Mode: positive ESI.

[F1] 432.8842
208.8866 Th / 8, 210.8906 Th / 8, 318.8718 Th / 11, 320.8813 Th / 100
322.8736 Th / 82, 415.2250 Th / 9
Reads as inorganic or metal-containing ion. This scan alone may not settle the call. Retention 85.0 min.

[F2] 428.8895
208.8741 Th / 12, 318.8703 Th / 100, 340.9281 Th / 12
The ion is C9H16Cl6O4P+. This scan alone may not settle the call. Some main peaks are unassigned, so the spectrum may be mixed. Retention 84.4 min.

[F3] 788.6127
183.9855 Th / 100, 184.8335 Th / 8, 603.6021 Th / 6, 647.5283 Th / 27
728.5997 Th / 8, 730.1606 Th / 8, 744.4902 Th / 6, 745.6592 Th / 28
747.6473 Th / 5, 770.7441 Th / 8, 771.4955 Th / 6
Ion formula probably C44H87NO8P+. Retention 84.8 min.

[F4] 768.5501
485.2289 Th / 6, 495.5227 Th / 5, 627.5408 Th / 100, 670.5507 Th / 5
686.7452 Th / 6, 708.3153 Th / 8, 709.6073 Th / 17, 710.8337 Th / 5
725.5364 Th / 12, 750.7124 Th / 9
Ion formula probably C43H79NO8P+. Retention 85.0 min.

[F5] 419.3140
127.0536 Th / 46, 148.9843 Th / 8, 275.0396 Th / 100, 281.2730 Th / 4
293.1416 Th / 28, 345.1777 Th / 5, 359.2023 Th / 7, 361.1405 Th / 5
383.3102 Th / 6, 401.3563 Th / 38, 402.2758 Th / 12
The ion is C26H43O4+. This scan alone may not settle the call. Some main peaks are unassigned, so the spectrum may be mixed. Retention 84.3 min.

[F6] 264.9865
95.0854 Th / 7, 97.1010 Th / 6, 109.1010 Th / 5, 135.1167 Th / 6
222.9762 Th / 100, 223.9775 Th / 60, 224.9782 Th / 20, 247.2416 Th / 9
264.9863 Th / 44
Losses from the precursor: C2H2O to 222.9762. Retention 85.1 min.

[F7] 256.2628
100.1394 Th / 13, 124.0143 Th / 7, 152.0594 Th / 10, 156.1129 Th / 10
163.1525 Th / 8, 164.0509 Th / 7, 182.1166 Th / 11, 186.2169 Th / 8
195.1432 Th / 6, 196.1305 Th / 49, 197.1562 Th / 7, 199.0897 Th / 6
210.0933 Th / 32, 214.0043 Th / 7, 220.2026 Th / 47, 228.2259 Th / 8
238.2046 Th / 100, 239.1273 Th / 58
Ion formula probably C16H34NO+. Retention 84.7 min.

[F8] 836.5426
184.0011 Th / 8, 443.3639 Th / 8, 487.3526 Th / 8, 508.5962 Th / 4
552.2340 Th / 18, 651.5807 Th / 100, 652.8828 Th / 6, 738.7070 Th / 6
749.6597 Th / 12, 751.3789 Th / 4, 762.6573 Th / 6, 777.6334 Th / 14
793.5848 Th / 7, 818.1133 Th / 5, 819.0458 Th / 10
Ion formula probably C46H79NO10P+. This scan alone may not settle the call. Retention 84.6 min.

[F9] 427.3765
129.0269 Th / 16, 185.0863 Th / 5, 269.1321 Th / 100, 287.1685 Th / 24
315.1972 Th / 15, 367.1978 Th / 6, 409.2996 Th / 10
The ion is C26H51O4+. This scan alone may not settle the call. Some main peaks are unassigned, so the spectrum may be mixed. Retention 84.5 min.

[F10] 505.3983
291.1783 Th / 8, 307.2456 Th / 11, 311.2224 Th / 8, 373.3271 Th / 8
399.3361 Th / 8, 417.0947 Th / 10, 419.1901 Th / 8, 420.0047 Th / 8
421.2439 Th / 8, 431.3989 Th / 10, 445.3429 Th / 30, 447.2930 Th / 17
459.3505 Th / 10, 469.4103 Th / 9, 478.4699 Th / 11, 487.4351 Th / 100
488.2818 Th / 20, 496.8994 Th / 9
Ion formula probably C30H53N2O4+. This scan alone may not settle the call. Retention 84.5 min.

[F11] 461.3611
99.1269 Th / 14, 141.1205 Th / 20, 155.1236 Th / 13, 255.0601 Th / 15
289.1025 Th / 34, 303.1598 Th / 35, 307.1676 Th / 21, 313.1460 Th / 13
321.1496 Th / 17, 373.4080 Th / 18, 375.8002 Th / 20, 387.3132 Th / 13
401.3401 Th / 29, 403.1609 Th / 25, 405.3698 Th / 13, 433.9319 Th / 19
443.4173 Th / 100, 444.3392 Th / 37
Ion formula probably C29H49O4+. This scan alone may not settle the call. Some main peaks are unassigned, so the spectrum may be mixed. Retention 85.0 min.

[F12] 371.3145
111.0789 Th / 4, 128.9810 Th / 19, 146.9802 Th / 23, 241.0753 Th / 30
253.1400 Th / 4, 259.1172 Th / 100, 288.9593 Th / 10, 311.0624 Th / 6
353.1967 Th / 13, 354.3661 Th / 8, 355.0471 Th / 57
The ion is C22H43O4+. This scan alone may not settle the call. Some main peaks are unassigned, so the spectrum may be mixed. Retention 84.6 min.

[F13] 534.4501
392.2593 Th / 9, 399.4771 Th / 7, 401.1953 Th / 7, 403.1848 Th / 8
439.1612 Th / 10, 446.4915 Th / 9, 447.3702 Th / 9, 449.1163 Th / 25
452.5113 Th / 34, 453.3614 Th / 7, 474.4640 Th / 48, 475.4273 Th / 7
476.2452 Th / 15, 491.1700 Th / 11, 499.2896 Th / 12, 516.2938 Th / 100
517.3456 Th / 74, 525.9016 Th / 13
Ion formula probably C33H60NO4+. This scan alone may not settle the call. Some main peaks are unassigned, so the spectrum may be mixed. Retention 85.1 min.

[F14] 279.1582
95.0858 Th / 20 "C7H11+", 107.0853 Th / 12 "C8H11+", 109.1002 Th / 14 "C8H13+", 121.1009 Th / 17 "C9H13+"
123.0800 Th / 20 "C8H11O+", 123.1169 Th / 15 "C9H15+", 135.1174 Th / 16 "C10H15+", 137.0951 Th / 11 "C9H13O+"
137.1327 Th / 10 "C10H17+", 140.9911 Th / 11, 149.0228 Th / 100 "C8H5O3+", 151.1116 Th / 11 "C10H15O+"
191.1036 Th / 11, 233.1183 Th / 12, 243.2130 Th / 12, 261.1422 Th / 13
261.2201 Th / 35, 262.2234 Th / 15
C16H23O4+; most likely C16H22O4 as [M+H]+. No structure assigned. Likely class: Benzene and substituted derivatives. Retention 84.2 min.
Possible structures for C16H22O4 [M+H]+ (probability): Dibutyl phthalate, CCCCOC(=O)c1ccccc1C(=O)OCCCC (10%); other (90%)

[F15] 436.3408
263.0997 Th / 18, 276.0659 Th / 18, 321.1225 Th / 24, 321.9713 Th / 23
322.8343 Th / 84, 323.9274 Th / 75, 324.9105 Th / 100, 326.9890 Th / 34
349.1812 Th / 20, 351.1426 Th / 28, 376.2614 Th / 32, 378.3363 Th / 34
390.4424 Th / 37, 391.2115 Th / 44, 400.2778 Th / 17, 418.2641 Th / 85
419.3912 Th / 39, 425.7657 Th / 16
Ion formula probably C26H46NO4+. Some main peaks are unassigned, so the spectrum may be mixed. Retention 84.5 min.

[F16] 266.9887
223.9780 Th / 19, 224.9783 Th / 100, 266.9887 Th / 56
Reads as inorganic or metal-containing ion. Retention 85.1 min.

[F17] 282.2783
95.0856 Th / 10 "C7H11+", 97.1012 Th / 16 "C7H13+", 100.0757 Th / 7 "C5H10NO+", 109.1012 Th / 9 "C8H13+"
111.0804 Th / 6 "C7H11O+", 111.1169 Th / 11 "C8H15+", 114.0913 Th / 12 "C6H12NO+", 121.1012 Th / 9 "C9H13+"
123.1168 Th / 5 "C9H15+", 128.1069 Th / 10 "C7H14NO+", 135.1168 Th / 13 "C10H15+", 142.1225 Th / 7 "C8H16NO+"
149.1324 Th / 12 "C11H17+", 163.1480 Th / 7, 177.1637 Th / 6, 247.2420 Th / 37 "C18H31+ (H2O + NH3 lost)"
265.2524 Th / 32 "C18H33O+ (NH3 lost)", 282.2791 Th / 100 "precursor"
Tentatively the lipid FA 18:1 amide (C18H35NO, [M+H]+). Retention 84.9 min.

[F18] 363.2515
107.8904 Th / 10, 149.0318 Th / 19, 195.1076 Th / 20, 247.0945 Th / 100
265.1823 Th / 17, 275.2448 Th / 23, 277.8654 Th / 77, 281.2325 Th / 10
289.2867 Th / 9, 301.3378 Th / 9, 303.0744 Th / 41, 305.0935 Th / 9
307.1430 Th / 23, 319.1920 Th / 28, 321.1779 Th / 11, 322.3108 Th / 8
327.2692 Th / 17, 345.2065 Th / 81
Ion formula probably C22H35O4+. This scan alone may not settle the call. Some main peaks are unassigned, so the spectrum may be mixed. Retention 84.9 min.

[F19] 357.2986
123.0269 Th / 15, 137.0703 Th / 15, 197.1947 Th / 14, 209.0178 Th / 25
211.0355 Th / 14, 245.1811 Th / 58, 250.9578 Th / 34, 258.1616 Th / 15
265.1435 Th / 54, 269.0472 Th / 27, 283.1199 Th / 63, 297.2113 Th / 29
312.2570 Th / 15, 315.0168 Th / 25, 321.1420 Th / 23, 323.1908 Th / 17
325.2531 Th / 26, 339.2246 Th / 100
Ion formula probably C21H41O4+. This scan alone may not settle the call. Some main peaks are unassigned, so the spectrum may be mixed. Retention 84.4 min.

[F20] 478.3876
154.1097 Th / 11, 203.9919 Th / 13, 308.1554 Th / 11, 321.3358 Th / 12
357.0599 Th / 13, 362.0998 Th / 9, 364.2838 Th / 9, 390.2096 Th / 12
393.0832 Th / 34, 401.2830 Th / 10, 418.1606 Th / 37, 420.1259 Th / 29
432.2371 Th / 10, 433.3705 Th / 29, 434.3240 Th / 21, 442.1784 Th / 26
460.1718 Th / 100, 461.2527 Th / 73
Ion formula probably C29H52NO4+. This scan alone may not settle the call. Retention 84.8 min.

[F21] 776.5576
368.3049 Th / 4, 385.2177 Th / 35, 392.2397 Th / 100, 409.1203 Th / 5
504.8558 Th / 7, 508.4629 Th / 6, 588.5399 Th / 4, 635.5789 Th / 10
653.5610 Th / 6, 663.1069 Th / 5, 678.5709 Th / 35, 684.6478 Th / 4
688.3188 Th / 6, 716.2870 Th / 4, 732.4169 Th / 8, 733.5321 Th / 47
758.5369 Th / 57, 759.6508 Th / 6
Ion formula probably C45H79NO7P+. This scan alone may not settle the call. Retention 84.3 min.

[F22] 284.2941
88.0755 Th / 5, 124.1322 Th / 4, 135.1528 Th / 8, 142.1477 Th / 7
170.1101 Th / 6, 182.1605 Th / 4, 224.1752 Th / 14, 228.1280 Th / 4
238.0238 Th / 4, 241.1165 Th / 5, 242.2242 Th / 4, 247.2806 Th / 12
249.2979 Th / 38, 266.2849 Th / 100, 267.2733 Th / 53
The ion is C18H38NO+. Retention 84.9 min.

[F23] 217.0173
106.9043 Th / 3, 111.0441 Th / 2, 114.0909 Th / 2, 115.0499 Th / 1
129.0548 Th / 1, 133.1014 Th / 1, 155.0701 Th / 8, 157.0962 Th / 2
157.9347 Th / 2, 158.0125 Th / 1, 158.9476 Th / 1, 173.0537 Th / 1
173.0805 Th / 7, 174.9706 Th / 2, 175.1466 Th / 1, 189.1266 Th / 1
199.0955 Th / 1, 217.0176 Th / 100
Losses from the precursor: C3H6 to 174.9706. Fragments with one fitting formula: 129.0548 C6H9O3+, 111.0441 C6H7O2+. Retention 84.2 min.

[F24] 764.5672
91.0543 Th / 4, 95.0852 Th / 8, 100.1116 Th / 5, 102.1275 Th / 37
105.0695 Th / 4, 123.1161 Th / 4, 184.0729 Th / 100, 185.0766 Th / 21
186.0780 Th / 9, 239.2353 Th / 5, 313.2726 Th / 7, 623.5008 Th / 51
Fragments with one fitting formula: 102.1275 C6H16N+, 95.0852 C7H11+. Retention 84.5 min.

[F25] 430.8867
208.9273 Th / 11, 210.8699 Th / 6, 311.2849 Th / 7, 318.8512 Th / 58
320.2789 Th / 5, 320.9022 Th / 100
Reads as inorganic or metal-containing ion. This scan alone may not settle the call. Retention 84.4 min.

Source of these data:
Organism: Mus musculus
Instrument: LTQ Orbitrap Velos
This injection: extract: MPLEx chloroform/methanol, lipid phase; material: brain cortex; method: LC-MS/MS lipidomics, positive mode, C18 150 mm; time: 2 days; strain: C57BL/6J; treatment: wild-type West Nile virus
Data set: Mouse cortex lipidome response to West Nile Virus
